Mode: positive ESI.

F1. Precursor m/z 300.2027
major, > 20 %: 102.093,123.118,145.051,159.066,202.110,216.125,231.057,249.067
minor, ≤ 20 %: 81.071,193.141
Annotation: By mass alone: 123.118 C9H15+, 81.071 C6H9+. RT = 3.0 min

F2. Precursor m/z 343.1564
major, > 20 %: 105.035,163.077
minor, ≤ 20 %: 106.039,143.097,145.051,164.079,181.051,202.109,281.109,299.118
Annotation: Tentatively Di(propylene glycol) dibenzoate, CC(COCC(C)OC(=O)c1ccccc1)OC(=O)c1ccccc1 or a related isomer (C20H22O5, [M+H]+). This scan alone may not settle the call. (p = 0.66). RT = 2.9 min.
Structure candidates for C20H22O5 [M+H]+, most likely first: Di(propylene glycol) dibenzoate, CC(COCC(C)OC(=O)c1ccccc1)OC(=O)c1ccccc1 (0.28); 2-(2-benzoyloxypropoxy)propyl benzoate, CC(COC(=O)c1ccccc1)OCC(C)OC(=O)c1ccccc1 (0.17); 3-(3-benzoyloxypropoxy)propyl benzoate, O=C(OCCCOCCCOC(=O)c1ccccc1)c1ccccc1 (0.09); something else (0.46)
Peak assignments: 105.035 C7H5O+; 145.051 C6H9O4+; 163.077 C10H11O2+; 181.051 C9H9O4+

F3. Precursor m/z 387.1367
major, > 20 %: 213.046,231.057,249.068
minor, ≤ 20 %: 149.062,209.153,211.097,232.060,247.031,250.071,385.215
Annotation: Reads as metal adduct ion. (p = 0.60). RT = 3.0 min

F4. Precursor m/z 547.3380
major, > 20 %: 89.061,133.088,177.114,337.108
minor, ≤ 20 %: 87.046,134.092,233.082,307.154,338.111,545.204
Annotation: Tentative composition C24H51O13+. This scan alone may not settle the call. (p = 0.82). RT = 3.3 min.
Peak assignments: 87.046 C4H7O2+; 89.061 C4H9O2+; 133.088 C6H13O3+; 177.114 C8H17O4+; 233.082 C13H13O4+

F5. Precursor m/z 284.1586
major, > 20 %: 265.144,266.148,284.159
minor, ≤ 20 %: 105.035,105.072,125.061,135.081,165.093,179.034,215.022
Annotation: Ranked ion formulas (unconfirmed): C13H22N3O4+, score 0.22. RT = 2.9 min

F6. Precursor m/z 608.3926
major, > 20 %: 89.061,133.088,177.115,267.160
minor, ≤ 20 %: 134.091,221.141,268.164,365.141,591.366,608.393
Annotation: [M+NH4]+ of C26H54O14; best candidate, uncertain: HO-PEG13-OH, OCCOCCOCCOCCOCCOCCOCCOCCOCCOCCOCCOCCOCCO. Likely class: Organooxygen compounds. (p = 0.62). RT = 3.4 min.
Structure candidates for C26H54O14 [M+NH4]+, most likely first: HO-PEG13-OH, OCCOCCOCCOCCOCCOCCOCCOCCOCCOCCOCCOCCOCCO (0.62); something else (0.38)
Peak assignments: 89.061 C4H9O2+; 133.088 C6H13O3+; 177.115 C8H17O4+; 221.141 C10H21O5+; 267.160 C15H23O4+; 591.366 C26H55O14+ (loss of NH3); 608.393 C26H58NO14+ (precursor)

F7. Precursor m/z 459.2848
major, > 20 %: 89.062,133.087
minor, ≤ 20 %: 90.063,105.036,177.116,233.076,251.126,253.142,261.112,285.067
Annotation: Likely decaethylene glycol, OCCOCCOCCOCCOCCOCCOCCOCCOCCOCCO (C20H42O11, [M+H]+). Likely class: Organooxygen compounds. (p = 0.84). RT = 3.1 min.
Structure candidates for C20H42O11 [M+H]+, most likely first: decaethylene glycol, OCCOCCOCCOCCOCCOCCOCCOCCOCCOCCO (0.84); something else (0.16)
Peak assignments: 89.062 C4H9O2+; 105.036 C7H5O+; 133.087 C6H13O3+; 251.126 C14H19O4+

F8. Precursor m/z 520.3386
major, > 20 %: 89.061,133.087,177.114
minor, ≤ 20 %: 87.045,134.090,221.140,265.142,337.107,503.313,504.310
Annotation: Likely undecaethylene glycol, OCCOCCOCCOCCOCCOCCOCCOCCOCCOCCOCCO (C22H46O12, [M+NH4]+). Likely class: Organooxygen compounds. (p = 0.83). RT = 3.2 min.
Structure candidates for C22H46O12 [M+NH4]+, most likely first: undecaethylene glycol, OCCOCCOCCOCCOCCOCCOCCOCCOCCOCCOCCO (0.83); something else (0.17)
Peak assignments: 87.045 C4H7O2+; 89.061 C4H9O2+; 133.087 C6H13O3+; 177.114 C8H17O4+; 221.140 C10H21O5+; 265.142 C15H21O4+; 503.313 C22H47O12+ (loss of NH3)

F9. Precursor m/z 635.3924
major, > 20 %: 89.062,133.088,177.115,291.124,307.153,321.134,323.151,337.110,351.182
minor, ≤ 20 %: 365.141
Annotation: Likely HO-PEG14-OH, OCCOCCOCCOCCOCCOCCOCCOCCOCCOCCOCCOCCOCCOCCO (C28H58O15, [M+H]+). (p = 0.77). RT = 3.5 min.
Structure candidates for C28H58O15 [M+H]+, most likely first: HO-PEG14-OH, OCCOCCOCCOCCOCCOCCOCCOCCOCCOCCOCCOCCOCCOCCO (0.77); something else (0.23)
Peak assignments: 89.062 C4H9O2+; 133.088 C6H13O3+; 177.115 C8H17O4+; 291.124 C16H19O5+; 321.134 C17H21O6+; 323.151 C17H23O6+

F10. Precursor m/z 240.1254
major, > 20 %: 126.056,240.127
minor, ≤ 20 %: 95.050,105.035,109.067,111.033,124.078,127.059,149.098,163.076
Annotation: Likely formula C12H17NO4 ([M+H]+, ion C12H18NO4+). (p = 0.74). RT = 2.8 min.
Peak assignments: 105.035 C7H5O+; 126.056 C6H8NO2+; 149.098 C10H13O+ (loss of C2H5NO3); 240.127 C12H18NO4+ (precursor)

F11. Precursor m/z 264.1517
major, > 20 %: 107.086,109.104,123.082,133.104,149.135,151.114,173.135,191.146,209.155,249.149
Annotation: A weak lead: MG 9:1;O2, C12H22O6, [M+H]+. What was isolated is the M+1 isotope of that ion. (p = 0.67). RT = 3.4 min

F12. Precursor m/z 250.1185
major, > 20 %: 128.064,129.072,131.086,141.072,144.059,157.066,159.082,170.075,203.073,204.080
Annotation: Composition C14H17O4+; not identified further. What was isolated is the M+1 isotope of that ion. (p = 0.92). RT = 3.3 min

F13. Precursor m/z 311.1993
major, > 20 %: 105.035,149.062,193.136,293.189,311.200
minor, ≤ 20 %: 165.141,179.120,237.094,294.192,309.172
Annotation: Tentative composition C16H27N2O4+. (p = 0.77). RT = 3.2 min.
Peak assignments: 105.035 C7H5O+; 149.062 C9H9O2+; 165.141 C10H17N2+; 179.120 C10H15N2O+; 193.136 C11H17N2O+; 293.189 C16H25N2O3+ (loss of H2O); 311.200 C16H27N2O4+ (precursor)

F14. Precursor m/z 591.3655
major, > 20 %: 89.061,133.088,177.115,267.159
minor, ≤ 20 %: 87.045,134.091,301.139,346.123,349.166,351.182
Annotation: [M+H]+ of C26H54O14; best candidate, uncertain: HO-PEG13-OH, OCCOCCOCCOCCOCCOCCOCCOCCOCCOCCOCCOCCOCCO. Likely class: Organooxygen compounds. This scan alone may not settle the call. (p = 0.67). RT = 3.4 min.
Structure candidates for C26H54O14 [M+H]+, most likely first: HO-PEG13-OH, OCCOCCOCCOCCOCCOCCOCCOCCOCCOCCOCCOCCOCCO (0.67); something else (0.33)
Peak assignments: 87.045 C4H7O2+; 89.061 C4H9O2+; 133.088 C6H13O3+; 177.115 C8H17O4+; 267.159 C15H23O4+

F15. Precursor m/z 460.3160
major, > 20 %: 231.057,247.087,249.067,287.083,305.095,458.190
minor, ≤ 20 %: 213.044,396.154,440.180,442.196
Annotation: Tentative composition C20H46NO10+. This scan alone may not settle the call. Much of the strong signal is not assigned to this ion. RT = 3.0 min

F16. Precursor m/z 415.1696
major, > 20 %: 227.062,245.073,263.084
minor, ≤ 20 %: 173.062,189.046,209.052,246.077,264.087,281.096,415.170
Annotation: Ranked ion formulas (unconfirmed): C22H27N2O4S+, score 0.45. RT = 3.5 min

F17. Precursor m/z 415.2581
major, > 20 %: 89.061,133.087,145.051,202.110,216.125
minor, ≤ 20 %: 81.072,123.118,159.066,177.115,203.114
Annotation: Tentative composition C18H39O10+. (p = 0.80). RT = 3.0 min.
Peak assignments: 81.072 C6H9+; 89.061 C4H9O2+; 123.118 C9H15+; 133.087 C6H13O3+; 145.051 C6H9O4+; 159.066 C7H11O4+; 177.115 C8H17O4+

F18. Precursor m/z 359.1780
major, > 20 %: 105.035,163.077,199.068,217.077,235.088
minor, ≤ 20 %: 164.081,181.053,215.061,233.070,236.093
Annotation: Ranked ion formulas (unconfirmed): C20H24FN2O3+, score 0.10. RT = 3.1 min

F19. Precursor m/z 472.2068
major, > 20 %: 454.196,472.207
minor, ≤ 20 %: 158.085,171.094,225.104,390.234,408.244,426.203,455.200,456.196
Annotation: Losses from the precursor: H2O to 454.196. Ranked ion formulas (unconfirmed): C27H35ClNO2S+, score 0.27. RT = 3.2 min

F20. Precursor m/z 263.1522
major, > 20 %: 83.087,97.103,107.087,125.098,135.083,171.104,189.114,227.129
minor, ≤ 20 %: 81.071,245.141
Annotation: Likely the lipid MG 9:1;O2 (C12H22O6, [M+H]+). (p = 0.76). RT = 3.4 min.
Peak assignments: 81.071 C6H9+; 83.087 C6H11+; 97.103 C7H13+; 107.087 C8H11+; 125.098 C8H13O+; 135.083 C9H11O+; 171.104 C9H15O3+ (loss of C3H8O3); 189.114 C9H17O4+ (loss of C3H6O2); 227.129 C12H19O4+ (loss of 2 H2O); 245.141 C12H21O5+ (loss of H2O)

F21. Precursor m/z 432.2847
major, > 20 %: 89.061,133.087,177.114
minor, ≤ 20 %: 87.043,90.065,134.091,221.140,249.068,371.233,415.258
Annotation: Likely Nonaethylene glycol, OCCOCCOCCOCCOCCOCCOCCOCCOCCO (C18H38O10, [M+NH4]+). (p = 0.87). RT = 3.0 min.
Structure candidates for C18H38O10 [M+NH4]+, most likely first: Nonaethylene glycol, OCCOCCOCCOCCOCCOCCOCCOCCOCCO (0.87); something else (0.13)
Peak assignments: 89.061 C4H9O2+; 133.087 C6H13O3+; 177.114 C8H17O4+; 415.258 C18H39O10+ (loss of NH3)

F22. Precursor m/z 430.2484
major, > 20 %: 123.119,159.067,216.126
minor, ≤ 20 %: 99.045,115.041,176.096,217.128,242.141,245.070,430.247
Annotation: Likely COC(=O)CCC(=O)OCCN1C(C)(C)CC(OC(=O)CCC(=O)OC)CC1(C)C (C21H35NO8, [M+H]+). (p = 0.76). RT = 3.4 min.
Structure candidates for C21H35NO8 [M+H]+, most likely first: COC(=O)CCC(=O)OCCN1C(C)(C)CC(OC(=O)CCC(=O)OC)CC1(C)C (0.76); something else (0.24)
Peak assignments: 99.045 C5H7O2+; 115.041 C5H7O3+; 123.119 C9H15+; 159.067 C7H11O4+; 216.126 C10H18NO4+; 242.141 C12H20NO4+; 245.070 C10H13O7+; 430.247 C21H36NO8+ (precursor)

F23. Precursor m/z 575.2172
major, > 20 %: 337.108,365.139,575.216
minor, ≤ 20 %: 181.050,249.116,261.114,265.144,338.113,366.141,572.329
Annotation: Likely Lyoniside, COc1cc(C2c3c(cc(OC)c(O)c3OC)CC(CO)C2COC2OCC(O)C(O)C2O)cc(OC)c1O or a close isomer (C27H36O12, [M+Na]+). This scan alone may not settle the call. (p = 0.71). RT = 3.3 min.
Structure candidates for C27H36O12 [M+Na]+, most likely first: Lyoniside, COc1cc(C2c3c(cc(OC)c(O)c3OC)CC(CO)C2COC2OCC(O)C(O)C2O)cc(OC)c1O (0.21); COc1cc(C2c3c(cc(OC)c(OC4OCC(O)C(O)C4O)c3OC)CC(CO)C2CO)cc(OC)c1O (0.04); something else (0.75)
Peak assignments: 181.050 C9H9O4+; 249.116 C14H17O4+; 337.108 C18H18NaO5+; 575.216 C27H36NaO12+ (precursor)

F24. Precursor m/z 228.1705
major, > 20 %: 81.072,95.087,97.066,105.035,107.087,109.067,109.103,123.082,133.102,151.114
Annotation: Likely formula C13H22O3 ([M+H]+, ion C13H23O3+). What was isolated is the M+1 isotope of that ion. (p = 0.74). RT = 3.4 min

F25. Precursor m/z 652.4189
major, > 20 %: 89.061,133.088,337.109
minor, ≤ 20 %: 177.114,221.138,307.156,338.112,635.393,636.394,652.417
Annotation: Tentative composition C28H62NO15+. This scan alone may not settle the call. RT = 3.5 min

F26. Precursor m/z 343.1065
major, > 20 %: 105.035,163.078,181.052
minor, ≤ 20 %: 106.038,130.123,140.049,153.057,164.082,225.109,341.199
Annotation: Tentatively COc1cc(C(=O)OCC2OC(O)C(O)C(O)C2O)cc(OC)c1O or a related isomer (C15H20O10, [M+H-H2O]+). (p = 0.51). RT = 3.3 min.
Structure candidates for C15H20O10 [M+H-H2O]+, most likely first: COc1cc(C(=O)OCC2OC(O)C(O)C(O)C2O)cc(OC)c1O (0.30); Benzoic acid + 1O, 2MeO, O-Hex, COc1cc(C(=O)OC2OC(CO)C(O)C(O)C2O)cc(OC)c1O (0.08); COc1cc(C(=O)OC2C(O)OC(CO)C(O)C2O)cc(OC)c1O (0.05); COc1cc(C(=O)OC2C(O)C(O)OC(CO)C2O)cc(OC)c1O (in silico) (0.04); something else (0.53)
Peak assignments: 105.035 C7H5O+; 163.078 C10H11O2+; 181.052 C9H9O4+

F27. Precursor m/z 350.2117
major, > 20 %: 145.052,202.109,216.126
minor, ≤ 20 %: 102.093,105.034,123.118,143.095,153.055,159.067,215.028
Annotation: Tentative composition C18H28N3O4+. This scan alone may not settle the call. (p = 0.54). RT = 3.2 min.
Structure candidates for C18H27N3O4 [M+H]+, most likely first: Ile-Ala-Phe, CCC(C)C(N)C(=O)NC(C)C(=O)NC(Cc1ccccc1)C(=O)O (0.32); Leu-Ala-Phe, CC(C)CC(N)C(=O)NC(C)C(=O)NC(Cc1ccccc1)C(=O)O (0.03); something else (0.65)
Peak assignments: 102.093 C5H12NO+; 105.034 C7H5O+; 123.118 C9H15+; 153.055 C8H9O3+; 159.067 C7H11O4+; 202.109 C9H16NO4+; 216.126 C10H18NO4+

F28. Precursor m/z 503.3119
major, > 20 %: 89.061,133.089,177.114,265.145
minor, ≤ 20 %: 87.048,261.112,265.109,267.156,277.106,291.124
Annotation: Likely undecaethylene glycol, OCCOCCOCCOCCOCCOCCOCCOCCOCCOCCOCCO (C22H46O12, [M+H]+). Likely class: Organooxygen compounds. This scan alone may not settle the call. (p = 0.77). RT = 3.2 min.
Structure candidates for C22H46O12 [M+H]+, most likely first: undecaethylene glycol, OCCOCCOCCOCCOCCOCCOCCOCCOCCOCCOCCO (0.77); something else (0.23)
Peak assignments: 89.061 C4H9O2+; 177.114 C8H17O4+; 261.112 C15H17O4+; 265.109 C14H17O5+; 265.145 C15H21O4+

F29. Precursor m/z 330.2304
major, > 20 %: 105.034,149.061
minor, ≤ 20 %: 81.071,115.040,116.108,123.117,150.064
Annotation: Ranked ion formulas (unconfirmed): C17H32NO5+, score 0.23. RT = 2.9 min

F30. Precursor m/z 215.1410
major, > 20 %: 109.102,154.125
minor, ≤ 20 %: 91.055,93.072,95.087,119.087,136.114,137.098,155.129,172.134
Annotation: Tentative composition C10H19N2O3+. (p = 0.63). RT = 2.9 min.
Structure candidates for C10H18N2O3 [M+H]+, most likely first: 2-[1-[(carbamoylamino)methyl]cyclohexyl]acetic acid, NC(=O)NCC1(CC(=O)O)CCCCC1 (0.23); something else (0.77)
Peak assignments: 91.055 C7H7+; 93.072 C7H9+; 95.087 C7H11+; 109.102 C8H13+; 119.087 C9H11+ (loss of CH8N2O3); 136.114 C9H14N+ (loss of CH5NO3); 137.098 C9H13O+ (loss of CH6N2O2); 154.125 C9H16NO+ (loss of CH3NO2); 172.134 C9H18NO2+ (loss of HNCO)

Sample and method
Species: Homo sapiens
Mass spectrometer: maXis
Preparation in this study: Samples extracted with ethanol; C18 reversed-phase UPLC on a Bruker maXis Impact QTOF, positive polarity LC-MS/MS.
Material: oral cavity swab
Clinical group: healthy late preterm infant
Method: C18 RP-UPLC maXis Impact positive mode
Repository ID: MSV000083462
